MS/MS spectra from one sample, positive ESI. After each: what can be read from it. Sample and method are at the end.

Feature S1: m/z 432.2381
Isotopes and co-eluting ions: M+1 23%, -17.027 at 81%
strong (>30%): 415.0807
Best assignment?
Ion formula probably C24H34NO6+. This scan alone may not settle the call. Much of the strong signal is not assigned to this ion. Eluted at 40.4 min. Collision energy 35.

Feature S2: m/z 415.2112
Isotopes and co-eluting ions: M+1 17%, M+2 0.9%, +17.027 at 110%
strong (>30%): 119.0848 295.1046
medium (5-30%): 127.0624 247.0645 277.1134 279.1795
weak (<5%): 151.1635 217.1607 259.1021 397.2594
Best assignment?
Ion formula probably C24H31O6+. Another ion of the same compound would help confirm this. Estimated probability 0.82. Eluted at 40.5 min. Collision energy 35.
Peak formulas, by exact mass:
  119.0848 = C9H11+

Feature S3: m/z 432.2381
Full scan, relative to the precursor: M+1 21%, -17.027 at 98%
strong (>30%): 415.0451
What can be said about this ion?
Ion formula probably C24H34NO6+. This scan alone may not settle the call. Much of the strong signal is not assigned to this ion. Eluted at 40.5 min. Collision energy 35.

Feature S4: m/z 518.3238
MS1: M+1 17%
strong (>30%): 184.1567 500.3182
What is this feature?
Ion formula probably C26H49NO7P+. This scan alone may not settle the call. Estimated probability 0.69. Eluted at 37.6 min. Collision energy 35.
Peak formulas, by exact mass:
  500.3182 = C26H47NO6P+ loss of H2O

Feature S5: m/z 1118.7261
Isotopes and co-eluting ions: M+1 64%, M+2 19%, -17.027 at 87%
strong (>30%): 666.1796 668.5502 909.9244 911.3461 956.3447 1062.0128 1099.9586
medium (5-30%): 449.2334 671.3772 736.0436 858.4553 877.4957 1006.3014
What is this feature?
Ion formula probably C60H96N9O11+. Another ion of the same compound would help confirm this. Much of the strong signal is not assigned to this ion. Eluted at 37.0 min. Collision energy 35.

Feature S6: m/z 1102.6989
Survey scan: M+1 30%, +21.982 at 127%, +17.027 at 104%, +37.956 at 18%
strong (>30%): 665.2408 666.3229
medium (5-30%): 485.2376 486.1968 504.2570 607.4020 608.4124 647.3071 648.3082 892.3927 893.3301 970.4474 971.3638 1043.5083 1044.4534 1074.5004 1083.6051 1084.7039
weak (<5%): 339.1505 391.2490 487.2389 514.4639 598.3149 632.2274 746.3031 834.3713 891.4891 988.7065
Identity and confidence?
[M+H]+ of C60H92N8O11; a weak lead is Aureobasidin A, CCC(C)C1NC(=O)C2CCCN2C(=O)C(Cc2ccccc2)N(C)C(=O)C(Cc2ccccc2)NC(=O)C(C(C)C)N(C)C(=O)C(C(C)CC)OC(=O)C(C(C)(C)O)N(C)C(=O)C(CC(C)C)NC(=O)C(C(C)C)N(C)C1=O or something close to it. What was isolated is the M+1 isotope of that ion. Estimated probability 0.52. Eluted at 38.2 min. Collision energy 35.

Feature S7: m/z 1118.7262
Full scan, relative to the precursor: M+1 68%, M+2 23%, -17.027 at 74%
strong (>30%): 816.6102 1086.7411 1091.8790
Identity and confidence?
Ion formula probably C60H96N9O11+. Another ion of the same compound would help confirm this. Eluted at 38.0 min. Collision energy 35.

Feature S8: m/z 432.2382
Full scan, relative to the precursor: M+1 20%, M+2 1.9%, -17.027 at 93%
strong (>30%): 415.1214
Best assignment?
Ion formula probably C24H34NO6+. This scan alone may not settle the call. Much of the strong signal is not assigned to this ion. Eluted at 40.6 min. Collision energy 35.

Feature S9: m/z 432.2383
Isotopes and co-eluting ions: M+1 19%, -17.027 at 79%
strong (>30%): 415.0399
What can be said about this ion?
Ion formula probably C24H34NO6+. This scan alone may not settle the call. Much of the strong signal is not assigned to this ion. Eluted at 40.5 min. Collision energy 35.

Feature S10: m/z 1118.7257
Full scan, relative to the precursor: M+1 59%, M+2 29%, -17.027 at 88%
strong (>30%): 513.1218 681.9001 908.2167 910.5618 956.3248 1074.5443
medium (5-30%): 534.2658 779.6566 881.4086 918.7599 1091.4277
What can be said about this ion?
Ion formula probably C60H96N9O11+. Another ion of the same compound would help confirm this. Much of the strong signal is not assigned to this ion. Eluted at 40.3 min. Collision energy 35.

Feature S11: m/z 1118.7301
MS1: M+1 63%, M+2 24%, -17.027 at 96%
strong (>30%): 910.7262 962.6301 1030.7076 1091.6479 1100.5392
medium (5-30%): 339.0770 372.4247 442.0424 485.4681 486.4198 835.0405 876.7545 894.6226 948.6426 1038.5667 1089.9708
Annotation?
Ion formula probably C60H96N9O11+. Another ion of the same compound would help confirm this. Estimated probability 0.67. Eluted at 41.3 min. Collision energy 35.

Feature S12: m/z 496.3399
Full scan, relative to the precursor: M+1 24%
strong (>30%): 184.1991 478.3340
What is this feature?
Ion formula probably C24H51NO7P+. This scan alone may not settle the call. Estimated probability 0.70. Eluted at 41.8 min. Collision energy 35.
Peak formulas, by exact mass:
  478.3340 = C24H49NO6P+ loss of H2O

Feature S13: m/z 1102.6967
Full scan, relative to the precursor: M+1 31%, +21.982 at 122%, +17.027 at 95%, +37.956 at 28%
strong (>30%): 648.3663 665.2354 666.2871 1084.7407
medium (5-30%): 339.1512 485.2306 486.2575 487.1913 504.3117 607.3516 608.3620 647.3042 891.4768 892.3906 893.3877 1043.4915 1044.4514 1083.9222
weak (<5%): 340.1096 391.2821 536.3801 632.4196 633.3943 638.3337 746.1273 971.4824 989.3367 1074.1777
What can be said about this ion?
[M+H]+ of C60H92N8O11; a weak lead is Aureobasidin A, CCC(C)C1NC(=O)C2CCCN2C(=O)C(Cc2ccccc2)N(C)C(=O)C(Cc2ccccc2)NC(=O)C(C(C)C)N(C)C(=O)C(C(C)CC)OC(=O)C(C(C)(C)O)N(C)C(=O)C(CC(C)C)NC(=O)C(C(C)C)N(C)C1=O or something close to it. What was isolated is the M+1 isotope of that ion. Estimated probability 0.52. Eluted at 37.8 min. Collision energy 35.

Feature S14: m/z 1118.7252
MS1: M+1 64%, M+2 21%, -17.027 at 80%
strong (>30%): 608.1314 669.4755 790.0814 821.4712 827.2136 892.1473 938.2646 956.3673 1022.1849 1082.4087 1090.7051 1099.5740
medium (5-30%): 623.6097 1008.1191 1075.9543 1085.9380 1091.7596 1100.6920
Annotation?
Ion formula probably C60H96N9O11+. Another ion of the same compound would help confirm this. Much of the strong signal is not assigned to this ion. Eluted at 37.8 min. Collision energy 35.

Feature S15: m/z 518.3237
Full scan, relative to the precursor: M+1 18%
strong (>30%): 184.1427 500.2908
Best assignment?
Ion formula probably C26H49NO7P+. This scan alone may not settle the call. Estimated probability 0.69. Eluted at 37.6 min. Collision energy 35.

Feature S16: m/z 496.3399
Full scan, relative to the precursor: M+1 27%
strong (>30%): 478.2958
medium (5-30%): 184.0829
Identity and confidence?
Ion formula probably C24H51NO7P+. This scan alone may not settle the call. Much of the strong signal is not assigned to this ion. Eluted at 41.9 min. Collision energy 35.

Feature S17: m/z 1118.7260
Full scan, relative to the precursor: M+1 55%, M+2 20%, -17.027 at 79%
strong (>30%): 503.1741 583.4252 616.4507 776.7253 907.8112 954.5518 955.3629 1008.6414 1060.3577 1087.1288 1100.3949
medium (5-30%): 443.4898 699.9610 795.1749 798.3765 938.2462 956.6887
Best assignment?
Ion formula probably C60H96N9O11+. Another ion of the same compound would help confirm this. Much of the strong signal is not assigned to this ion. Eluted at 38.6 min. Collision energy 35.

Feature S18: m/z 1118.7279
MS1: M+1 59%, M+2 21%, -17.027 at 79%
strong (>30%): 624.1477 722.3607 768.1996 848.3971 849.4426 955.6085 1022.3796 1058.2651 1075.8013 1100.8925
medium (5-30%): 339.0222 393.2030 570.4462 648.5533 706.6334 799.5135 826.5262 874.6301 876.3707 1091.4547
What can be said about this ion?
The ion is C60H96N9O11+. Another ion of the same compound would help confirm this. Much of the strong signal is not assigned to this ion. Eluted at 39.6 min. Collision energy 35.

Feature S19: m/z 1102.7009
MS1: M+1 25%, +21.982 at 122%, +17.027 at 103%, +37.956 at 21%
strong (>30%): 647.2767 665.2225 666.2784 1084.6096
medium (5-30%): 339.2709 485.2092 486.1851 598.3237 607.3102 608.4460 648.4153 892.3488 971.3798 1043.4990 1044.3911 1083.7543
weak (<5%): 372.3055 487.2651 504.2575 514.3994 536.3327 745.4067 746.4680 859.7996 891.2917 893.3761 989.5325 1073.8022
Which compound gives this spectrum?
[M+H]+ of C60H92N8O11; a weak lead is Aureobasidin A, CCC(C)C1NC(=O)C2CCCN2C(=O)C(Cc2ccccc2)N(C)C(=O)C(Cc2ccccc2)NC(=O)C(C(C)C)N(C)C(=O)C(C(C)CC)OC(=O)C(C(C)(C)O)N(C)C(=O)C(CC(C)C)NC(=O)C(C(C)C)N(C)C1=O or something close to it. What was isolated is the M+1 isotope of that ion. Estimated probability 0.52. Eluted at 37.4 min. Collision energy 35.

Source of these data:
Species named by the depositors: Brassica oleracea var. capitata
MS platform: LTQ-FT (Thermo Fisher Scientific)
Sample: organism: Brassica oleracea var. capitata; tissue: leaf; cultivar: Kanpachi
Title: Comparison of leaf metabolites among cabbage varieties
